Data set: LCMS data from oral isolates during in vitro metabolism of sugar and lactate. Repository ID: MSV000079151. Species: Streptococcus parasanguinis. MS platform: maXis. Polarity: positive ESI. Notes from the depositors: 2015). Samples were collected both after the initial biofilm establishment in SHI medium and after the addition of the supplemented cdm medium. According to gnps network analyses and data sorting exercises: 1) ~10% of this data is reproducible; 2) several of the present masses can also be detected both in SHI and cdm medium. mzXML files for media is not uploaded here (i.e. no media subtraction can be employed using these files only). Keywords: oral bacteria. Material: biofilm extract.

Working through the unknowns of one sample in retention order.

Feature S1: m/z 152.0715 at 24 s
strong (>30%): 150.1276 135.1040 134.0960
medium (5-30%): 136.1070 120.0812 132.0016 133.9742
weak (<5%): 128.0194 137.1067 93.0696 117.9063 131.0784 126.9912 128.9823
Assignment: Ion formula probably C8H10NO2+. Another ion of the same compound would help confirm this. Much of the strong signal is not assigned to this ion.

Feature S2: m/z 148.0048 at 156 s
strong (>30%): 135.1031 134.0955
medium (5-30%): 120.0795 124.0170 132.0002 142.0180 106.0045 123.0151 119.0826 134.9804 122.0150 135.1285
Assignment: Ion formula probably C2H7NNaO3S+. Much of the strong signal is not assigned to this ion.

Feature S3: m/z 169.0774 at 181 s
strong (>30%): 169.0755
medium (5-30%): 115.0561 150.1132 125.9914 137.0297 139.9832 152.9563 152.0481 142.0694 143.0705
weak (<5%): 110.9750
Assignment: Ion formula probably C11H9N2+. A better scan would help confirm this.

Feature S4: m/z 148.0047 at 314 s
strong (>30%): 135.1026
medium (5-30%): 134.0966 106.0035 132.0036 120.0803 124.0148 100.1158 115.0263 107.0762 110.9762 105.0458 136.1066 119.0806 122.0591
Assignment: Ion formula probably C2H7NNaO3S+. Much of the strong signal is not assigned to this ion.

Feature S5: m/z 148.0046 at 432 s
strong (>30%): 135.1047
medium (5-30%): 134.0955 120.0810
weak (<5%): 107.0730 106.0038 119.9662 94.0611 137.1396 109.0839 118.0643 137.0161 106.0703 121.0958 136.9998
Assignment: Ion formula probably C2H7NNaO3S+. Much of the strong signal is not assigned to this ion.

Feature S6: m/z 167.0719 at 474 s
strong (>30%): 149.0599 [C9H9O2+ (loss of H2O)] 121.0282 [C7H5O2+ (loss of C2H6O)]
medium (5-30%): 95.0519 136.1137 167.0700 [precursor] 130.9988 113.9659 143.9983 109.0216 96.0499 144.0294 150.0574 135.0986 145.9945
Assignment: Likely formula C9H10O3 ([M+H]+, ion C9H11O3+).
Ranked candidates for C9H10O3 [M+H]+: 2-Ethoxybenzoic acid, CCOc1ccccc1C(=O)O 0.15; not listed 0.85

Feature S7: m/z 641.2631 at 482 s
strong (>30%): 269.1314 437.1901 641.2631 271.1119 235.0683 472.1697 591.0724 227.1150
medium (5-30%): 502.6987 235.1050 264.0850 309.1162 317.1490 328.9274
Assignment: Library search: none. No formula scored well. Precursor loses C12H20O10 to 317.1490.

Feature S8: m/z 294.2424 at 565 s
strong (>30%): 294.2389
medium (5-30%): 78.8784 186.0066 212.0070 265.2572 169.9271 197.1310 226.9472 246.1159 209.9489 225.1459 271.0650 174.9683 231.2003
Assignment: Composition C16H33NNaO2+; not identified further. Another ion of the same compound would help confirm this.
